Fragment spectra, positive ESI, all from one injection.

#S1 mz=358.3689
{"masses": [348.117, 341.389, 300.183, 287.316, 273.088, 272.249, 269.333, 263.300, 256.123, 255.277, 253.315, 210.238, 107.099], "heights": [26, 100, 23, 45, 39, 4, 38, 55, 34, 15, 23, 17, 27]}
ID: Ion formula probably C22H48NO2+. Observed at 29.4 min.

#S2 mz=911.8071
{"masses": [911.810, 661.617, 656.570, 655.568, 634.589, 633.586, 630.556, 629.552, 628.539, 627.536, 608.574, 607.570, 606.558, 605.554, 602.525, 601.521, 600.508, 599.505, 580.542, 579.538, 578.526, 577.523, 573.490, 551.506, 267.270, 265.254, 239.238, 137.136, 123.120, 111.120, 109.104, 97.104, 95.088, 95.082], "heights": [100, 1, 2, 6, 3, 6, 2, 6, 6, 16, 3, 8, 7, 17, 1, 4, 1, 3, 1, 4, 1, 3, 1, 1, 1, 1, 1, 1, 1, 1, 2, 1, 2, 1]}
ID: C57H108NaO6+; most likely C57H108O6 as [M+Na]+. No structure assigned. Observed at 29.1 min.

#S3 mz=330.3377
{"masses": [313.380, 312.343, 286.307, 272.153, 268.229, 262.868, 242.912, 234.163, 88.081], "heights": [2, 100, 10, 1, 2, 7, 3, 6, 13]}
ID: Ion formula probably C20H44NO2+. Much of the strong signal is not assigned to this ion. Observed at 29.4 min.

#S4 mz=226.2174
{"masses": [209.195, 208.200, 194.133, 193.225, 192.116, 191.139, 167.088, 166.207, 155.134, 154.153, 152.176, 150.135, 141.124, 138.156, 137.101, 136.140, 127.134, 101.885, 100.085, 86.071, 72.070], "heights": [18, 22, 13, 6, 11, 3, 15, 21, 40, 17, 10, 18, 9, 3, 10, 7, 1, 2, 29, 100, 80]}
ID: Ion formula probably C14H28NO+. A better scan would help confirm this. Much of the strong signal is not assigned to this ion. Observed at 29.3 min.

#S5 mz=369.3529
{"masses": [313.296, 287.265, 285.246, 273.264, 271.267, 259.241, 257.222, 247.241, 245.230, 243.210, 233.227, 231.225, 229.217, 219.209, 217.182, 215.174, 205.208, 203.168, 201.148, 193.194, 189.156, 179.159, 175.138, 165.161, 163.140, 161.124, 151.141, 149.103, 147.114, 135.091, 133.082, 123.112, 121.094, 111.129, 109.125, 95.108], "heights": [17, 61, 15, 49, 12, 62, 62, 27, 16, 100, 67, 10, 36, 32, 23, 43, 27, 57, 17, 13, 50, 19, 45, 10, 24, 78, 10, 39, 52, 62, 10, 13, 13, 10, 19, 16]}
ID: Ion formula probably C27H45+. A better scan would help confirm this. Much of the strong signal is not assigned to this ion. Observed at 29.1 min.

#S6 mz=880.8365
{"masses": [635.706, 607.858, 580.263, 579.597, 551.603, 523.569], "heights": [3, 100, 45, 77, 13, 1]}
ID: The ion is C55H110NO6+. A better scan would help confirm this. Much of the strong signal is not assigned to this ion. Observed at 29.2 min.

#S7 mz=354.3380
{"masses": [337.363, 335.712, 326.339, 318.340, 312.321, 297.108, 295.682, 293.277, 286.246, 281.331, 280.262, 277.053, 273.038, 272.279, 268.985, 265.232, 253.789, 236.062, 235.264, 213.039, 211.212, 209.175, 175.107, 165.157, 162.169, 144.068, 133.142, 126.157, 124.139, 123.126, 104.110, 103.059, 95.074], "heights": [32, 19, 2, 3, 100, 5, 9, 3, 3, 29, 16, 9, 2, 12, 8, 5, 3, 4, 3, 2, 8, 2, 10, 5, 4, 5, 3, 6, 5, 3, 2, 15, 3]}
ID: Ion formula probably C22H44NO2+. A better scan would help confirm this. Much of the strong signal is not assigned to this ion. Observed at 29.3 min.

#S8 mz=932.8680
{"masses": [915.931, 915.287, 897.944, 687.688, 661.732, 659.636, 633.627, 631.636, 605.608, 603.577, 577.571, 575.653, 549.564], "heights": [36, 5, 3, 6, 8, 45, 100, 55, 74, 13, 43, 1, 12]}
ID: Ion formula probably C59H114NO6+. Observed at 29.1 min.

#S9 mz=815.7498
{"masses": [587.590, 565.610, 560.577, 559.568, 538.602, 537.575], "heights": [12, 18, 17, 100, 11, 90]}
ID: Ion formula probably C51H100NaO5+. Another ion of the same compound would help confirm this. Observed at 29.1 min.

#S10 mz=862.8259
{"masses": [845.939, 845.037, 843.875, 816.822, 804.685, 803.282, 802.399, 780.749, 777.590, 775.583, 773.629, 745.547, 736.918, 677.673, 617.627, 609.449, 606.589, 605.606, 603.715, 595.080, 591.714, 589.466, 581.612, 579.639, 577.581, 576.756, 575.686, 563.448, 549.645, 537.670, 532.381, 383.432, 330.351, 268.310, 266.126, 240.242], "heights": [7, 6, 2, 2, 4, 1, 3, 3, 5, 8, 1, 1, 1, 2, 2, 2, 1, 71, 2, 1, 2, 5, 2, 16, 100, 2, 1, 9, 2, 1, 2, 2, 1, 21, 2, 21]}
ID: Ion formula probably C55H108NO5+. Observed at 29.3 min.

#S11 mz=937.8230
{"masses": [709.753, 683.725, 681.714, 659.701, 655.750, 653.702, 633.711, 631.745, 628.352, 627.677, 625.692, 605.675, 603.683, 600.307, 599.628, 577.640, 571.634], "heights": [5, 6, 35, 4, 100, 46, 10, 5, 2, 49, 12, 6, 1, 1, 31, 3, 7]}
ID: The ion is C59H110NaO6+. A better scan would help confirm this. Observed at 29.1 min.

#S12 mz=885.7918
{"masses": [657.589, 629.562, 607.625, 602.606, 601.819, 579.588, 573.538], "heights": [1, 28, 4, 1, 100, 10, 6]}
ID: The ion is C55H106NaO6+. A better scan would help confirm this. Much of the strong signal is not assigned to this ion. Observed at 29.2 min.

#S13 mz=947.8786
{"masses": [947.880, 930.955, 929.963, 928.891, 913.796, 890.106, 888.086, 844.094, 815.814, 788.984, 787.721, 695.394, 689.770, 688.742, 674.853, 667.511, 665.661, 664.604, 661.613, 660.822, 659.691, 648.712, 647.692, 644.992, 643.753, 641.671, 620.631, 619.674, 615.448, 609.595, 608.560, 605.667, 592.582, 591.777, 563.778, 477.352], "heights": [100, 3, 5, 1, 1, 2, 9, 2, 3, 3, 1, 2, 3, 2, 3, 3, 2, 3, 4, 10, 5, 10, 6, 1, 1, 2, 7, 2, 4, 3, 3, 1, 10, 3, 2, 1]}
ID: Ion formula probably C59H115N2O6+. Another ion of the same compound would help confirm this. Observed at 29.1 min.

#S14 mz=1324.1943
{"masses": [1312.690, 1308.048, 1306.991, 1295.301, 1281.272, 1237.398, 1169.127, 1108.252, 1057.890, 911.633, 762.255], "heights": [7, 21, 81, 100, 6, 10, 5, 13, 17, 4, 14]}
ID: Ion formula probably C90H156NaO4+. Another ion of the same compound would help confirm this. Much of the strong signal is not assigned to this ion. Observed at 29.2 min.

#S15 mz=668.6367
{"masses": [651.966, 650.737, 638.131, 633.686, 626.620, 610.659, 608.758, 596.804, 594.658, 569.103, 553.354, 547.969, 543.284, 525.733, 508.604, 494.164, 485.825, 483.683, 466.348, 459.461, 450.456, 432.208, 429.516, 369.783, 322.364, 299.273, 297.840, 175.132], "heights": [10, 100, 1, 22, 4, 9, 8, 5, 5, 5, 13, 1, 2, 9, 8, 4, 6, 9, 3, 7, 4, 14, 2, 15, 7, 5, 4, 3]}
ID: Reads as inorganic or metal-containing ion. Observed at 29.1 min.

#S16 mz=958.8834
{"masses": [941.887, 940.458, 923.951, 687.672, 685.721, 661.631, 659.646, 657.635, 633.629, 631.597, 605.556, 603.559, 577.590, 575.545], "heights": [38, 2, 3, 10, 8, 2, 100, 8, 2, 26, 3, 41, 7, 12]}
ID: The ion is C61H116NO6+. A better scan would help confirm this. Observed at 29.1 min.

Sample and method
Organism or sample type: Homo sapiens
Acquired on: LTQ Orbitrap Velos
Preparation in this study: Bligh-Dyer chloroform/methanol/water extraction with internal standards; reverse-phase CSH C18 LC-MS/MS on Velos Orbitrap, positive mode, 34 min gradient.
Run details: strain: HEK293T; material: cells; treatment: viral protein NSP6 plasmid; time: 48 h
Dataset: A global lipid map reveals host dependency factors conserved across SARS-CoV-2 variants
